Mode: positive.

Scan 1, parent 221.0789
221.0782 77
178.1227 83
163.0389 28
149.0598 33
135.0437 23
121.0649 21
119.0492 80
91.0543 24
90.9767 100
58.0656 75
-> Tentative composition C10H14NaO4+. This spectrum alone may not be enough to confirm it. Retention time: 1.2 min.

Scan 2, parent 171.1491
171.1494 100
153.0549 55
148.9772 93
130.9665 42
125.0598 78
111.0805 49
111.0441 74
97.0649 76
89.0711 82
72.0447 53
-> Tentative composition C9H19N2O+. This scan alone may not settle the call. Retention time: 0.8 min.

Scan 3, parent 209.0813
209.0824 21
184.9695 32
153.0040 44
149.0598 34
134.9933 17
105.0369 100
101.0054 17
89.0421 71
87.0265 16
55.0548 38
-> Tentative composition C11H13O4+. Retention time: 1.0 min.

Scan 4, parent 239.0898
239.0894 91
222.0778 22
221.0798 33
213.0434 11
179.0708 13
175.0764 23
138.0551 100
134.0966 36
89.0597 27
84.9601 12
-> Neutral losses: H2O to 221.0798. By mass alone: 89.0597 C4H9O2+. Tentative formulas, best first: C6H16N4O4P+ (75% of fragment height). If right, neutral C6H15N4O4P, [M+H]+. Retention time: 1.0 min.

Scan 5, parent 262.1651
245.1015 32
244.0611 18
227.0916 100
209.0818 20
199.0970 34 C10H15O4+
181.0860 74 C10H13O3+
167.0700 19 C9H11O3+
163.0757 21 C10H11O2+
135.0804 20 C9H11O+
57.0705 22 C4H9+
-> Tentative composition C12H24NO5+. This spectrum alone may not be enough to confirm it. Confidence 0.61. Retention time: 1.2 min.

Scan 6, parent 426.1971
229.1072 50 C11H17O5+
211.0966 79 C11H15O4+
197.0808 23 C10H13O4+
183.1015 14 C10H15O3+
179.0703 12 C10H11O3+
169.0860 100 C9H13O3+
155.0703 59 C8H11O3+
151.0755 20 C9H11O2+
140.0681 17
137.0599 25 C8H9O2+
-> Ion C17H32NO11+, likely [M+NH4]+ of C17H28O11; structure open. Confidence 0.90. Retention time: 0.8 min.

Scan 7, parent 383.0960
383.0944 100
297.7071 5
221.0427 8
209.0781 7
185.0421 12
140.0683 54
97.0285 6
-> Ion formula C15H20NaO10+; adduct and structure open. Retention time: 1.0 min.

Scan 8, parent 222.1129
222.1128 100 C12H16NO3+ precursor
181.0495 62
178.1227 48 C11H16NO+
167.0341 48
163.0391 18 C9H7O3+
149.0235 21 C8H5O3+
135.0443 20 C8H7O2+
119.0493 53 C8H7O+
90.9767 33
58.0656 39 C3H8N+
-> Tentative composition C12H16NO3+. Confidence 0.54. Retention time: 1.1 min.

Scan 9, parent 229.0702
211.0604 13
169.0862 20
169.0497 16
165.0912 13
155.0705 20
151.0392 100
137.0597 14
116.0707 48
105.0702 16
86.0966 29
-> Neutral losses: H2O to 211.0604, C2H4O2 to 169.0497, C2H2O3 to 155.0705. By mass alone: 155.0705 C8H11O3+, 105.0702 C8H9+. Retention time: 1.1 min.

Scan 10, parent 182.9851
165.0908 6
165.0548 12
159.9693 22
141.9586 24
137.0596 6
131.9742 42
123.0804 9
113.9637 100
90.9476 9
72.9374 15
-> Reads as iron adduct ion (FeC5H7N2O2+). This scan alone may not settle the call. Confidence 0.92. Retention time: 1.2 min.

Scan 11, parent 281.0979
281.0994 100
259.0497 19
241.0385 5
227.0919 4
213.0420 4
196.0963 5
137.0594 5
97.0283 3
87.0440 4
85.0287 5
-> By mass alone: 87.0440 C4H7O2+, 85.0287 C4H5O2+. Retention time: 0.8 min.

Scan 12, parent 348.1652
169.0859 7 C9H13O3+
152.0790 13
151.0754 100 C9H11O2+
127.0389 7 C6H7O3+
111.0805 3
85.0285 12 C4H5O2+
-> [M+NH4]+ of C15H22O8; probably COc1cc(CCO)ccc1OC1OC(CO)C(O)C(O)C1O or a near isomer. Likely class: Organooxygen compounds. Confidence 0.80. Retention time: 0.9 min.
Chance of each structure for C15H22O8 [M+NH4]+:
- COc1cc(CCO)ccc1OC1OC(CO)C(O)C(O)C1O 12%
- COc1cc(CCOC2OC(CO)C(O)C(O)C2O)ccc1O 8%
- COc1ccc(CCO)cc1OC1OC(CO)C(O)C(O)C1O (in silico) 3%
- not listed 77%

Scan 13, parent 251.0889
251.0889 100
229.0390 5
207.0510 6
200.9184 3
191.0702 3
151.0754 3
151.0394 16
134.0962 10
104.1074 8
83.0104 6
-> Tentative composition C11H16NaO5+. This ion alone may not settle the call. Retention time: 1.1 min.

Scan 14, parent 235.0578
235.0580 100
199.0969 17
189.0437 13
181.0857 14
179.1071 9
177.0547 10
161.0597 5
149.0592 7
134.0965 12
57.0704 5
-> Tentative composition C10H12NaO5+. This ion alone may not settle the call. Retention time: 0.8 min.

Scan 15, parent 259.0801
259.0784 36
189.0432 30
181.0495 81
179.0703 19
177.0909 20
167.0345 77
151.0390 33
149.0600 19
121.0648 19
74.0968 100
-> Unknown. Retention time: 1.0 min.

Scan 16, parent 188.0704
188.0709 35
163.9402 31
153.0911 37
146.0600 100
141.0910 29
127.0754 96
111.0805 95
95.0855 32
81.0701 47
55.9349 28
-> Tentative composition C11H10NO2+. Much of the strong signal is not assigned to this ion. Retention time: 0.9 min.

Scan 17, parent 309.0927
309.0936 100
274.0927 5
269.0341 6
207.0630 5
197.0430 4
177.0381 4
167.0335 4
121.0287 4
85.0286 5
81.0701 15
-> By mass alone: 85.0286 C4H5O2+, 81.0701 C6H9+. Retention time: 0.8 min.

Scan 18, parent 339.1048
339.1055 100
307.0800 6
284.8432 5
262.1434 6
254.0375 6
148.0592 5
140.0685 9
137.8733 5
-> Tentative composition C14H20NaO8+. This ion alone may not settle the call. Retention time: 0.9 min.

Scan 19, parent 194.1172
194.1176 100 C11H16NO2+ precursor
177.0547 8
176.0707 11
170.9735 4
149.0597 6 C9H9O2+
145.0286 4
135.0441 54 C8H7O2+
121.0647 4 C8H9O+
107.0493 5 C7H7O+
58.0657 16 C3H8N+
-> Ion C11H16NO2+, likely [M+H]+ of C11H15NO2; structure open. Confidence 0.81. Retention time: 1.0 min.

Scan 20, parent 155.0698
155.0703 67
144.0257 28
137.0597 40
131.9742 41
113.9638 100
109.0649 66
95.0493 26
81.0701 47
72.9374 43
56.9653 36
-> Ion C8H11O3+, likely [M+H]+ of C8H10O3; structure open. Retention time: 0.8 min.

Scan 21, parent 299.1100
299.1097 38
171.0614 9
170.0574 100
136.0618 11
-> Not annotated. Retention time: 1.0 min.

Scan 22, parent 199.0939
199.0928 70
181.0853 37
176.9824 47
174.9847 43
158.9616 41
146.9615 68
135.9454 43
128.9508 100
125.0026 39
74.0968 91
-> Tentative composition C8H16NaO4+. This ion alone may not settle the call. Much of the strong signal is not assigned to this ion. Retention time: 1.1 min.

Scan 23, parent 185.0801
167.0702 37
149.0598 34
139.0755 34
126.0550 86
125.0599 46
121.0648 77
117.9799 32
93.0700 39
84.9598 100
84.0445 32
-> Ion C9H13O4+, likely [M+H]+ of C9H12O4; structure open. Retention time: 1.2 min.

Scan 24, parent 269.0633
269.0633 56 C10H14NaO7+ precursor
251.0892 10
209.0805 15
197.0420 54 C7H10NaO5+
191.0337 19 C10H7O4+
181.0498 13 C9H9O4+
167.0709 13 C9H11O3+
107.0491 100 C7H7O+
86.0603 33
72.0448 10
-> Ion C10H14NaO7+, likely [M+Na]+ of C10H14O7; structure open. Confidence 0.77. Retention time: 0.8 min.

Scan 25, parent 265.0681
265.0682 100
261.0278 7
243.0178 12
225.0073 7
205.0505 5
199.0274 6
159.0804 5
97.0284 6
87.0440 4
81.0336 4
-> Ion formula C11H14NaO6+; adduct and structure open. This ion alone may not settle the call. Retention time: 1.1 min.

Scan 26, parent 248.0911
248.0917 100 C13H14NO4+ precursor
230.0816 19 C13H12NO3+
224.9275 4
213.0755 7
202.0860 15 C12H12NO2+
175.0756 9 C11H11O2+
167.0701 7 C9H11O3+
147.0803 6 C10H11O+
124.0871 16
84.9599 8
-> Tentative composition C13H14NO4+. Confidence 0.83. Retention time: 1.1 min.
Chance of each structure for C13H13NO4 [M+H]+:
- O=C1OC2(CCC(C(=O)O)CC2)c2cnccc21 9%
- 1-ethyl-6-methoxy-4-oxo-3-quinolinecarboxylic acid, CCn1cc(C(=O)O)c(=O)c2cc(OC)ccc21 4%
- O=C1C=C2C=CC3CC2(O1)C1(O)C2OC2CCN31 3%
- not listed 84%

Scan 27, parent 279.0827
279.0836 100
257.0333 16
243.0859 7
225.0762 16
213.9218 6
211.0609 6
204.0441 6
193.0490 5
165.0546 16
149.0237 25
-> Not annotated. Retention time: 1.0 min.

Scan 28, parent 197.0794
197.0801 55 C10H13O4+ precursor
180.0652 100
179.1180 58
179.0700 42 C10H11O3+
151.0753 54 C9H11O2+
137.0598 54 C8H9O2+
134.0599 40
133.0649 57 C9H9O+
109.0649 43 C7H9O+
105.0699 35 C8H9+
-> Ion formula C10H13O4+; adduct and structure open. This scan alone may not settle the call. Confidence 0.97. Retention time: 0.9 min.

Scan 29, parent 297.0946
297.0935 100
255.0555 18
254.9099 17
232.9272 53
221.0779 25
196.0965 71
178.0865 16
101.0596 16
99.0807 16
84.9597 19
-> By mass alone: 99.0807 C6H11O+. Retention time: 1.2 min.

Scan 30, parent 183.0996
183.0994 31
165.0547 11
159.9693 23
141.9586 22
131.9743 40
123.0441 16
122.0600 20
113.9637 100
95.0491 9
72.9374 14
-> Tentative composition C6H11N6O+. This spectrum alone may not be enough to confirm it. Much of the strong signal is not assigned to this ion. Retention time: 0.9 min.

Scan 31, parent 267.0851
267.0838 47 C11H16NaO6+ precursor
235.0592 15
207.0654 11 C11H11O4+
194.0530 9
193.0496 100 C10H9O4+
193.0174 9
166.0585 9
165.0548 63 C9H9O3+
150.0311 9
136.0618 7
-> Tentative composition C11H16NaO6+. This ion alone may not settle the call. Confidence 0.73. Retention time: 1.0 min.

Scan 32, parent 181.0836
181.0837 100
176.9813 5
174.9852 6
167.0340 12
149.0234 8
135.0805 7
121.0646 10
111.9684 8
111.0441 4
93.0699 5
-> Tentative composition C8H14NaO3+. This scan alone may not settle the call. Retention time: 1.1 min.

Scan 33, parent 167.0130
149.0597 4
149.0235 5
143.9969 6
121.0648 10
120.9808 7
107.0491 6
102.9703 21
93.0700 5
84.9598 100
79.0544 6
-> Likely inorganic or metal-containing ion. Confidence 0.80. Retention time: 1.1 min.

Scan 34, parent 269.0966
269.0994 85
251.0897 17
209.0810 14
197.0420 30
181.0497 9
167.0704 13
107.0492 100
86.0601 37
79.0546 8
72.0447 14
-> By mass alone: 86.0601 C4H8NO+, 79.0546 C6H7+, 72.0447 C3H6NO+. Retention time: 0.9 min.

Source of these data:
Species: Mus musculus
Acquired on: Q Exactive
Study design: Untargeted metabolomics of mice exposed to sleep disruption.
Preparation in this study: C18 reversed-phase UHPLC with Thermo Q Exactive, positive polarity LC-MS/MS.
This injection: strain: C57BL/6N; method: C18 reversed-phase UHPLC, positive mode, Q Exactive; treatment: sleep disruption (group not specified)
Dataset: ONR MouseStudy
Accession: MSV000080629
